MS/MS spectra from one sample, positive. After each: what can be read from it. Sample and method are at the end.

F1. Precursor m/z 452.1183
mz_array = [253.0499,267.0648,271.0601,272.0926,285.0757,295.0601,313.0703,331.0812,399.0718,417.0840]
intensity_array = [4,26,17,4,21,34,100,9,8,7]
label = ["C15H9O4+","C16H11O4+","C15H11O5+","","C16H13O5+","C17H11O5+","C17H13O6+","C17H15O7+","C20H15O9+ (2 H2O + NH3 lost)","C20H17O10+ (H2O + NH3 lost)"]
Result: Best ion formula, uncertain: C20H22NO11+. A better scan would help confirm this. Retention time: 4.1 min.

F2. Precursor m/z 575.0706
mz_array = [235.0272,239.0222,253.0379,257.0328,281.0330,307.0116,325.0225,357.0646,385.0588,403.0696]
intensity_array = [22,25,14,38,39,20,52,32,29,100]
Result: Ranked ion formulas (unconfirmed): C22H23O16S+ 0.90. Top candidate: [M+H]+ of C22H22O16S. Under C22H23O16S+: peaks explained: 403.0696 C16H19O10S+, 385.0588 C16H17O9S+, 357.0646 C15H17O8S+, 325.0225 C10H13O10S+, 307.0116 C10H11O9S+, 281.0330 C9H13O8S+, 257.0328 C7H13O8S+, 253.0379 C8H13O7S+, 239.0222 C7H11O7S+, 235.0272 C8H11O6S+. Retention time: 4.2 min.

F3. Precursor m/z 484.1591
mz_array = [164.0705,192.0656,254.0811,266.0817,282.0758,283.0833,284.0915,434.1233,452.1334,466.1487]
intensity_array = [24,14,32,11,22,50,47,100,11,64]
label = ["C9H10NO2+","C10H10NO3+","C15H12NO3+","C16H12NO3+","C16H12NO4+","C16H13NO4+•","C16H14NO4+","C24H20NO7+ (CH6O2 lost)","C24H22NO8+ (CH4O lost)","C25H24NO8+ (H2O lost)"]
Result: C25H26NO9+; most likely C25H25NO9 as [M+H]+. No structure assigned. Retention time: 2.0 min.

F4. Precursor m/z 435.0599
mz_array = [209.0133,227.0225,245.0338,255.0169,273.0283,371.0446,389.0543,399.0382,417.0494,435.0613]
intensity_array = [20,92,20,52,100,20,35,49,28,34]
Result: Likely metal adduct ion. Retention time: 2.9 min.

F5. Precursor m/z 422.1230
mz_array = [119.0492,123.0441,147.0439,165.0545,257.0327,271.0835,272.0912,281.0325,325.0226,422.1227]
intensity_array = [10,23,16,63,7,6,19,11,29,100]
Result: Ranked ion formulas (unconfirmed): C23H20NO7+ 0.76; C15H24N3O9S+ 0.16. Top candidate: [M+H]+ of C23H19NO7. Under C23H20NO7+: fragments: 272.0912 C15H14NO4+, 165.0545 C9H9O3+, 147.0439 C9H7O2+, 123.0441 C7H7O2+, 119.0492 C8H7O+. Retention time: 4.2 min.

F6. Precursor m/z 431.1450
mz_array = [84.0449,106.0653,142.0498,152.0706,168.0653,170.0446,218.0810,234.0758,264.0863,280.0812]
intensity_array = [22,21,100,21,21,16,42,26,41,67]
label = ["C4H6NO+","C7H8N+","C6H8NO3+","C8H10NO2+","C8H10NO3+","C7H8NO4+","C12H12NO3+","C12H12NO4+","C13H14NO5+","C13H14NO6+"]
Result: Best ion formula, uncertain: C21H23N2O8+. Retention time: 4.2 min.

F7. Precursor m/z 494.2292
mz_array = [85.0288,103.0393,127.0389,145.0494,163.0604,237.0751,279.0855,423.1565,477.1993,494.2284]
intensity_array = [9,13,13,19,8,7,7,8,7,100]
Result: Ranked ion formulas (unconfirmed): C27H32N3O6+ 0.85. Under C27H32N3O6+: main product ions: 423.1565 C23H23N2O6+, 237.0751 C12H13O5+, 163.0604 C6H11O5+, 145.0494 C6H9O4+, 127.0389 C6H7O3+, 103.0393 C4H7O3+, 85.0288 C4H5O2+. Retention time: 3.5 min.

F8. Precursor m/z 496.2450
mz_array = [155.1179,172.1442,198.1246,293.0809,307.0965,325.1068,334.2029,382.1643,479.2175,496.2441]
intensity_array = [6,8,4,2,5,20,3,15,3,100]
label = ["C8H15N2O+","C8H18N3O+","C9H16N3O2+","C18H13O4+","C19H15O4+","C19H17O5+","C19H28NO4+","C22H24NO5+","C27H31N2O6+ (NH3 lost)","C27H34N3O6+ (precursor)"]
Result: C27H34N3O6+; most likely C27H33N3O6 as [M+H]+. No structure assigned. Retention time: 4.5 min.
Structure candidates for C27H33N3O6 [M+H]+, most likely first: COc1cc2cc(OC)c1C=CC(=O)NCCCCNCCCNC(=O)C=Cc1ccc(O)c(c1)O2: 0.14; COc1ccc2cc1Oc1cc(cc(OC)c1O)C=CC(=O)NCCCCNCCCNC(=O)C=C2: 0.13; COc1c2ccc(c1OC)Oc1cc(ccc1O)C=CC(=O)NCCCNCCCCNC(=O)C=C2: 0.04; none of these: 0.69

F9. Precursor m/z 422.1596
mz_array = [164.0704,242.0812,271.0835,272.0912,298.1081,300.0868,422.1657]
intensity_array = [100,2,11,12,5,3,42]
label = ["C9H10NO2+","","C15H13NO4+•","C15H14NO4+","C17H16NO4+","",""]
Result: Best ion formula, uncertain: C24H24NO6+. Retention time: 3.6 min.
Structure candidates for C24H23NO6 [M+H]+, most likely first: Oc1ccc(CC2c3c(ccc(O)c3O)CC3c4cc(O)c(O)cc4CCN32)cc1O: 0.42; Oc1ccc(CC2c3cc(O)c(O)cc3CC3c4cc(O)c(O)cc4CCN23)cc1O: 0.11; none of these: 0.47

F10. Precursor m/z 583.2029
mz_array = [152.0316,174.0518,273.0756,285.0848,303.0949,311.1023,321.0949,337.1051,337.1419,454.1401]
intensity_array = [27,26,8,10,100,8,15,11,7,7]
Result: The ion is C27H35O14+. A better scan would help confirm this. Retention time: 3.6 min.

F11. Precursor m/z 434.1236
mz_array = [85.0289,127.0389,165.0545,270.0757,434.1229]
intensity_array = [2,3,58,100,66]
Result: Ranked ion formulas (unconfirmed): C24H20NO7+ 0.82. Under C24H20NO7+: assigned ions: 270.0757 C15H12NO4+, 165.0545 C9H9O3+. Retention time: 4.1 min.

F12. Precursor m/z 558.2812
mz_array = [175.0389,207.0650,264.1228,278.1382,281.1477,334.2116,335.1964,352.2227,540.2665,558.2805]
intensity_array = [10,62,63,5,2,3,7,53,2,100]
label = ["C10H7O3+","C11H11O4+","C14H18NO4+","C15H20NO4+","","C18H28N3O3+","C18H27N2O4+","C18H30N3O4+","","C29H40N3O8+ (precursor)"]
Result: Tentatively N(1),N(8)-bis(sinapoyl)-spermidine, COc1cc(C=CC(=O)NCCCCNCCCNC(=O)C=Cc2cc(OC)c(O)c(OC)c2)cc(OC)c1O (C29H39N3O8, [M+H]+). Retention time: 4.4 min.
Structure candidates for C29H39N3O8 [M+H]+, most likely first: N(1),N(8)-bis(sinapoyl)-spermidine, COc1cc(C=CC(=O)NCCCCNCCCNC(=O)C=Cc2cc(OC)c(O)c(OC)c2)cc(OC)c1O: 0.55; COc1cc(C=CC(=O)NCCCCN(CCCN)C(=O)C=Cc2cc(OC)c(O)c(OC)c2)cc(OC)c1O: 0.11; COc1cc(C=CC(=O)NCCCN(CCCCN)C(=O)C=Cc2cc(OC)c(O)c(OC)c2)cc(OC)c1O: 0.09; none of these: 0.25

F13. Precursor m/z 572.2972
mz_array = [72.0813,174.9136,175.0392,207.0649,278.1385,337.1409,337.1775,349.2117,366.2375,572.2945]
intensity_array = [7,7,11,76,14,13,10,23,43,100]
label = ["C4H10N+","","C10H7O3+","C11H11O4+","C15H20NO4+","C16H21N2O6+","C17H25N2O5+","C19H29N2O4+","C19H32N3O4+","C30H42N3O8+ (precursor)"]
Result: Best ion formula, uncertain: C30H42N3O8+. Retention time: 4.4 min.

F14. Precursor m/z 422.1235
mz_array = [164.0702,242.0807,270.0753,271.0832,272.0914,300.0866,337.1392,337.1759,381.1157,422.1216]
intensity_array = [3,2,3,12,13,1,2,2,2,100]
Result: Ranked ion formulas (unconfirmed): C23H20NO7+ 0.76. Under C23H20NO7+: fragments: 300.0866 C16H14NO5+, 272.0914 C15H14NO4+, 270.0753 C15H12NO4+, 242.0807 C14H12NO3+, 164.0702 C9H10NO2+. Retention time: 3.6 min.

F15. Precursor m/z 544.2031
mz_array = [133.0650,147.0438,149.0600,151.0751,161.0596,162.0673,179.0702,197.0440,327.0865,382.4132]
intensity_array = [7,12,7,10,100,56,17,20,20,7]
label = ["C9H9O+","C9H7O2+","C9H9O2+","C9H11O2+","C10H9O2+","C10H10O2+•","C10H11O3+","C9H9O5+","",""]
Result: Best ion formula, uncertain: C24H34NO13+. Retention time: 4.4 min.
Structure candidates for C24H30O13 [M+NH4]+, most likely first: COc1cc(C(=O)OCC23C4OC5(O)CC(C)(O4)C2(OC2OC(CO)C(O)C(O)C2O)CC53)ccc1O: 0.11; none of these: 0.89

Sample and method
Organism: Tradescantia spathacea
Acquired on: Orbitrap Fusion
Material: stem
Setting: botanical garden, adult live plants
Study: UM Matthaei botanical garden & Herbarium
Tags: Plant peptides
Accession: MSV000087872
